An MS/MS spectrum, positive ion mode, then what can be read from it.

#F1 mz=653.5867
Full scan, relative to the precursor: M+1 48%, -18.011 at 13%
653.5862: 100 (C39H77N2O5+ precursor)
379.3351: 78 (C23H43N2O2+)
115.0870: 67 (C5H11N2O+)
397.3446: 34 (C23H45N2O3+)
380.3344: 27
636.5967: 20
638.6167: 18
635.5767: 16 (C39H75N2O4+ (loss of H2O))
365.3185: 14 (C22H41N2O2+)
361.3241: 13
351.3044: 13 (C26H39+)
282.2799: 13 (C18H36NO+)
636.6356: 12
398.3473: 9
Call: Likely formula C39H76N2O5 ([M+H]+, ion C39H77N2O5+). RT 10.8 min.
Structure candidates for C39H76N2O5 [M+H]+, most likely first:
CCCCCCCCCCCCCCCC(=O)OC(CCCCCCCCCCCCCCC)CC(=O)NC(CCCN)C(=O)O: 0.29
CCCCCCCCCCCCCCCC(=O)NCCCC(NC(=O)CC(O)CCCCCCCCCCCCCCC)C(=O)O (in silico): 0.03
something else: 0.68
